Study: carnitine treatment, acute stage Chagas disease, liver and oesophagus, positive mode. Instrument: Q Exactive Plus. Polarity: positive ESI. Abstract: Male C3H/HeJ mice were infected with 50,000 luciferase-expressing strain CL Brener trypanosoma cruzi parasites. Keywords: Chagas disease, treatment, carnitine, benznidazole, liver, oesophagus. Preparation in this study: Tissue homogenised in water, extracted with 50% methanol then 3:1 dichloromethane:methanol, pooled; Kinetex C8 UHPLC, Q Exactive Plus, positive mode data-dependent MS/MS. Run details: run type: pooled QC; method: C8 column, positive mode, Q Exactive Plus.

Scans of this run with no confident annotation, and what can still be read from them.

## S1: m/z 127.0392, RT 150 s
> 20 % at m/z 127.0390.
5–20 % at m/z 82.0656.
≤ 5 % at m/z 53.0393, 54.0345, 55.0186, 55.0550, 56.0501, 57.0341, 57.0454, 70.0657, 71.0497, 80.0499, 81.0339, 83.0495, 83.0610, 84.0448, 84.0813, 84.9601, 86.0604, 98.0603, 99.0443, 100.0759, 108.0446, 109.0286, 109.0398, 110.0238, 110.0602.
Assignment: Ion formula probably C6H7O3+.

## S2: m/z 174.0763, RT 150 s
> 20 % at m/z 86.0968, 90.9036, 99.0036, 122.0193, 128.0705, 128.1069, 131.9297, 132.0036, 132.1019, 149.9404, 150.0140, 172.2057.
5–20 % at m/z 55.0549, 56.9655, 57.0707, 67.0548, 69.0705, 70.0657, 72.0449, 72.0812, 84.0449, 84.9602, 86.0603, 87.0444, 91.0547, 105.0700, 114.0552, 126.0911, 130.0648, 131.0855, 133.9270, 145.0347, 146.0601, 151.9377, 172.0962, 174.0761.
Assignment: Ion C7H12NO4+, likely [M+H]+ of C7H11NO4; structure open. Some main peaks are unassigned, so the spectrum may be mixed.

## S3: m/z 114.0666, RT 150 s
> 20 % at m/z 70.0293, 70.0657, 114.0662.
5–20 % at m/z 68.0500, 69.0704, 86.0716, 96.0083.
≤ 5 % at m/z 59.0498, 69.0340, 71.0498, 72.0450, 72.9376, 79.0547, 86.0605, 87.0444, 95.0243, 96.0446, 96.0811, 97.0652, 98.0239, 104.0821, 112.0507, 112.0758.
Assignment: Ion C4H8N3O+, likely [M+H]+ of C4H7N3O; structure open.

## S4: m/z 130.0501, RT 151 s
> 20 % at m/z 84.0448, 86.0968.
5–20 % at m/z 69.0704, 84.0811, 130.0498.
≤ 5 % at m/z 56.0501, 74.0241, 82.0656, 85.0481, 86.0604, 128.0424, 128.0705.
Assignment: [M+H]+ of C5H7NO3; probably Pyroglutamic acid, O=C1CCC(C(=O)O)N1 or a near isomer. Likely class: Carboxylic acids and derivatives.
Chance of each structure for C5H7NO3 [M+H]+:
- Pyroglutamic acid, O=C1CCC(C(=O)O)N1 (39%)
- 4-hydroxy-2,3-dihydro-1H-pyrrole-2-carboxylic acid, O=C(O)C1CC(O)=CN1 (3%)
- not listed (58%)
Peak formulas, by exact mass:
- 84.0448: C4H6NO+ (CH2O2 lost)
- 130.0498: C5H8NO3+ precursor

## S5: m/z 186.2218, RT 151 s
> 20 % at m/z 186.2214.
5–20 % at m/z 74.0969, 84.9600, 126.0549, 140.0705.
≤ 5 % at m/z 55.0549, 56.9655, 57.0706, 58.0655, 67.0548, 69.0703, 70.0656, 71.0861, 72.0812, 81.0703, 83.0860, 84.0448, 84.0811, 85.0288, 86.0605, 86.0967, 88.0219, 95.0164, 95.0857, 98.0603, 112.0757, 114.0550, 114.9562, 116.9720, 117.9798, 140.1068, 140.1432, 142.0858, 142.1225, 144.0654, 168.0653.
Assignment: Ion formula probably C12H28N+. A better scan would help confirm this.

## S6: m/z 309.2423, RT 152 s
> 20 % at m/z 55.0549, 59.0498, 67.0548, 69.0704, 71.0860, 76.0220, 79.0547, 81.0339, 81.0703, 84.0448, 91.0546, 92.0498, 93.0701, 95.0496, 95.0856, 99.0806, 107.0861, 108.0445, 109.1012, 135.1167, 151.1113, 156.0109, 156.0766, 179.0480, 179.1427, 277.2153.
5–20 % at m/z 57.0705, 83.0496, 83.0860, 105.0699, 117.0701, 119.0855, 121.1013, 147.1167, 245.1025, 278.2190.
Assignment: The ion is C19H33O3+. Likely class: Fatty Acyls.
Peak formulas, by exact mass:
- 55.0549: C4H7+
- 57.0705: C4H9+
- 59.0498: C3H7O+
- 67.0548: C5H7+
- 69.0704: C5H9+
- 71.0860: C5H11+
- 79.0547: C6H7+
- 81.0339: C5H5O+
- 81.0703: C6H9+
- 83.0496: C5H7O+
- 83.0860: C6H11+
- 91.0546: C7H7+
- 93.0701: C7H9+
- 95.0496: C6H7O+
- 95.0856: C7H11+
- 99.0806: C6H11O+
- 105.0699: C8H9+
- 107.0861: C8H11+
- 109.1012: C8H13+
- 117.0701: C9H9+
- 119.0855: C9H11+
- 121.1013: C9H13+
- 135.1167: C10H15+
- 147.1167: C11H15+
- 151.1113: C10H15O+
- 179.1427: C12H19O+

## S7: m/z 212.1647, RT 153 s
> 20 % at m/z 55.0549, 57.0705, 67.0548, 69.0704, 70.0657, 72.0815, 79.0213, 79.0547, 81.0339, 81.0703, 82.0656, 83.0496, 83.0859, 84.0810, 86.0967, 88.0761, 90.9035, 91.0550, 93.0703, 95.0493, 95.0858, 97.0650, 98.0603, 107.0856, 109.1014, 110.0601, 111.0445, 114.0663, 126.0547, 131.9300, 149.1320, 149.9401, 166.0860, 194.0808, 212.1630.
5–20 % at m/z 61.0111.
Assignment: The ion is C12H22NO2+. A better scan would help confirm this.
Peak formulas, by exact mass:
- 55.0549: C4H7+
- 57.0705: C4H9+
- 67.0548: C5H7+
- 69.0704: C5H9+
- 70.0657: C4H8N+
- 72.0815: C4H10N+
- 79.0547: C6H7+
- 81.0339: C5H5O+
- 81.0703: C6H9+
- 82.0656: C5H8N+
- 83.0496: C5H7O+
- 83.0859: C6H11+
- 84.0810: C5H10N+
- 86.0967: C5H12N+
- 88.0761: C4H10NO+
- 91.0550: C7H7+
- 93.0703: C7H9+
- 95.0493: C6H7O+
- 95.0858: C7H11+
- 97.0650: C6H9O+
- 98.0603: C5H8NO+
- 107.0856: C8H11+
- 109.1014: C8H13+
- 110.0601: C6H8NO+
- 111.0445: C6H7O2+
- 126.0547: C6H8NO2+ (C6H14 lost)
- 149.1320: C11H17+ (CH5NO2 lost)
- 212.1630: C12H22NO2+ precursor

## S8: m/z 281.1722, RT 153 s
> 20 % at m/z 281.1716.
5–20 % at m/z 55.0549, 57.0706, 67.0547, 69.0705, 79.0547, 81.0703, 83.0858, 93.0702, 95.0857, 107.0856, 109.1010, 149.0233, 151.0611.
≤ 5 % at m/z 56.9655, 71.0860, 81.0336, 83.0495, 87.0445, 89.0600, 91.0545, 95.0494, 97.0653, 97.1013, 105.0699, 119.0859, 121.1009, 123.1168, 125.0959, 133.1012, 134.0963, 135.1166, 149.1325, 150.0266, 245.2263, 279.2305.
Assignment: Ion C14H26NaO4+, likely [M+Na]+ of C14H26O4; structure open.
Chance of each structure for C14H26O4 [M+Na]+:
- Tetradecanedioic acid, O=C(O)CCCCCCCCCCCCC(=O)O (16%)
- not listed (84%)
Peak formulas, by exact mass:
- 55.0549: C4H7+
- 57.0706: C4H9+
- 67.0547: C5H7+
- 69.0705: C5H9+
- 71.0860: C5H11+
- 79.0547: C6H7+
- 81.0336: C5H5O+
- 81.0703: C6H9+
- 83.0495: C5H7O+
- 83.0858: C6H11+
- 87.0445: C4H7O2+
- 91.0545: C7H7+
- 93.0702: C7H9+
- 95.0494: C6H7O+
- 95.0857: C7H11+
- 97.0653: C6H9O+
- 97.1013: C7H13+
- 105.0699: C8H9+
- 107.0856: C8H11+
- 109.1010: C8H13+
- 119.0859: C9H11+
- 121.1009: C9H13+
- 123.1168: C9H15+
- 125.0959: C8H13O+
- 133.1012: C10H13+
- 135.1166: C10H15+
- 149.1325: C11H17+
- 281.1716: C14H26NaO4+ precursor

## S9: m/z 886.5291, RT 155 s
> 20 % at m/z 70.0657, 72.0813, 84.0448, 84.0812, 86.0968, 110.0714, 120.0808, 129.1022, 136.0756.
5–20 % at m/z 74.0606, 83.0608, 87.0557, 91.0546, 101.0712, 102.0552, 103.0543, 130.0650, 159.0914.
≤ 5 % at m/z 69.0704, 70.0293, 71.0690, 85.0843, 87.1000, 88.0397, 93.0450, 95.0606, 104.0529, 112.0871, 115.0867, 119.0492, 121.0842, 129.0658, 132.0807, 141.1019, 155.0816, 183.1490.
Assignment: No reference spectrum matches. No confident formula. By mass alone: 159.0914 C10H11N2+, 136.0756 C8H10NO+, 130.0650 C9H8N+, 129.1022 C6H13N2O+, 120.0808 C8H10N+, 110.0714 C5H8N3+, 103.0543 C8H7+, 102.0552 C4H8NO2+, 101.0712 C4H9N2O+, 91.0546 C7H7+, 87.0557 C3H7N2O+, 86.0968 C5H12N+, 84.0812 C5H10N+, 84.0448 C4H6NO+, 83.0608 C4H7N2+, 74.0606 C3H8NO+, 72.0813 C4H10N+, 70.0657 C4H8N+. Often a marker: 136.0756 (tyrosine immonium), 120.0808 (phenylalanine immonium), 110.0714 (histidine immonium); isomers are possible.

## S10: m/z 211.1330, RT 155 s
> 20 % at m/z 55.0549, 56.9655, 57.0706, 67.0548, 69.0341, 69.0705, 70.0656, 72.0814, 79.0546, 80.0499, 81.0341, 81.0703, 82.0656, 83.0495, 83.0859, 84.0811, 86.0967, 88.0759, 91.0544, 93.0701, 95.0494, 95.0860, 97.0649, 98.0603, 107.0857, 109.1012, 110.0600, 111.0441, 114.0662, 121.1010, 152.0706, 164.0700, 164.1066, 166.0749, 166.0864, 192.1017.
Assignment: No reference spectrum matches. No confident formula. Precursor loses C2H7N to 166.0749. By mass alone: 152.0706 C8H10NO2+, 121.1010 C9H13+, 111.0441 C6H7O2+, 109.1012 C8H13+, 107.0857 C8H11+, 97.0649 C6H9O+, 95.0860 C7H11+, 95.0494 C6H7O+, 93.0701 C7H9+, 91.0544 C7H7+, 88.0759 C4H10NO+, 86.0967 C5H12N+, 83.0859 C6H11+, 83.0495 C5H7O+, 81.0703 C6H9+, 81.0341 C5H5O+, 79.0546 C6H7+, 72.0814 C4H10N+, 69.0705 C5H9+, 69.0341 C4H5O+, 67.0548 C5H7+, 55.0549 C4H7+. Often a marker: 91.0544 (benzyl or tropylium), 86.0967 (leucine or isoleucine immonium); isomers are possible.

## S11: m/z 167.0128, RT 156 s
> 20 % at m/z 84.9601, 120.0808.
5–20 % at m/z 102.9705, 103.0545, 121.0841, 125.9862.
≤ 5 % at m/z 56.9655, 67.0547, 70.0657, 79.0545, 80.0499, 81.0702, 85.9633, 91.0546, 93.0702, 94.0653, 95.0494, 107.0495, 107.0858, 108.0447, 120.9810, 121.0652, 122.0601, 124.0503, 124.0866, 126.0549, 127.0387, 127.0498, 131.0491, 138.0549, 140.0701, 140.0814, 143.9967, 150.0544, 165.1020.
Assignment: Probably not a sample metabolite as such: calcium adduct ion, CaC5H7N2O2+. A better scan would help confirm this.

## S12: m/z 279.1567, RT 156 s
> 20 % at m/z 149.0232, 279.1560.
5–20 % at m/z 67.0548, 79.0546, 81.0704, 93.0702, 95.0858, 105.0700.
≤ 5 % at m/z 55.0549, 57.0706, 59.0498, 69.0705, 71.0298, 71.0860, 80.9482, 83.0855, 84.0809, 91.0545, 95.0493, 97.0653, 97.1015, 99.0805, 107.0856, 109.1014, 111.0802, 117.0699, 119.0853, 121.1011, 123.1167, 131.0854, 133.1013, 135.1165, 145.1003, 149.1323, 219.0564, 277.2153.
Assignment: Ion formula probably C14H24NaO4+.
Peak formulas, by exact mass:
- 55.0549: C4H7+
- 57.0706: C4H9+
- 59.0498: C3H7O+
- 67.0548: C5H7+
- 69.0705: C5H9+
- 71.0860: C5H11+
- 79.0546: C6H7+
- 81.0704: C6H9+
- 83.0855: C6H11+
- 91.0545: C7H7+
- 93.0702: C7H9+
- 95.0493: C6H7O+
- 95.0858: C7H11+
- 97.0653: C6H9O+
- 97.1015: C7H13+
- 99.0805: C6H11O+
- 105.0700: C8H9+
- 107.0856: C8H11+
- 109.1014: C8H13+
- 111.0802: C7H11O+
- 117.0699: C9H9+
- 119.0853: C9H11+
- 121.1011: C9H13+
- 123.1167: C9H15+
- 131.0854: C10H11+
- 133.1013: C10H13+
- 135.1165: C10H15+
- 149.1323: C11H17+
- 279.1560: C14H24NaO4+ precursor

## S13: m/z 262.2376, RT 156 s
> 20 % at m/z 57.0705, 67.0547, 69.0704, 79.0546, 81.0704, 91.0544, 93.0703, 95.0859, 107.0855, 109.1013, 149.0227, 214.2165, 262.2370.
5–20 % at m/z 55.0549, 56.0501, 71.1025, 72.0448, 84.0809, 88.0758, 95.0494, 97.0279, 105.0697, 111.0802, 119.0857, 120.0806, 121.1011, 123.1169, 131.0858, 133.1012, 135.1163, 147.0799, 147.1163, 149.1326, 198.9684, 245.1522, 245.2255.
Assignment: Ion formula probably C14H32NO3+. A better scan would help confirm this.
Peak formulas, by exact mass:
- 55.0549: C4H7+
- 57.0705: C4H9+
- 67.0547: C5H7+
- 69.0704: C5H9+
- 79.0546: C6H7+
- 81.0704: C6H9+
- 91.0544: C7H7+
- 93.0703: C7H9+
- 95.0494: C6H7O+
- 95.0859: C7H11+
- 105.0697: C8H9+
- 107.0855: C8H11+
- 109.1013: C8H13+
- 111.0802: C7H11O+
- 119.0857: C9H11+
- 121.1011: C9H13+
- 123.1169: C9H15+
- 133.1012: C10H13+
- 135.1163: C10H15+
- 149.1326: C11H17+
- 214.2165: C13H28NO+ (CH4O2 lost)
- 262.2370: C14H32NO3+ precursor

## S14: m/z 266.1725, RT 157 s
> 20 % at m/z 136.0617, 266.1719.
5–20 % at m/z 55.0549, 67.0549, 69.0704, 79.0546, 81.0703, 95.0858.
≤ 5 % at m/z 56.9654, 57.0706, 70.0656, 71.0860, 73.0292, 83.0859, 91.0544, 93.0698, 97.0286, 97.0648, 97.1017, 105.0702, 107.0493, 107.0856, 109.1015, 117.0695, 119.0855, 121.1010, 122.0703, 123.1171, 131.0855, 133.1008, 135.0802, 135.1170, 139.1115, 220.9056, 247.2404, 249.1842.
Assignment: The ion is C13H25NNaO3+. Another ion of the same compound would help confirm this.

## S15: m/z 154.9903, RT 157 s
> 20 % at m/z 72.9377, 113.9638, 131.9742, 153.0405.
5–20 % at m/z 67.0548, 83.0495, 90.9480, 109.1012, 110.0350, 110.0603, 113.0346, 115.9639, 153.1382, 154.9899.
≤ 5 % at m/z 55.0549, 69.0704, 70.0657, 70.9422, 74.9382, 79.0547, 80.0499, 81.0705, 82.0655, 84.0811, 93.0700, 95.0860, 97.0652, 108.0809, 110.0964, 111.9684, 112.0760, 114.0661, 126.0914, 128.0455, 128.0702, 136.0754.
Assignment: Probably not a sample metabolite as such: iron adduct ion, FeC4H7N2O+.
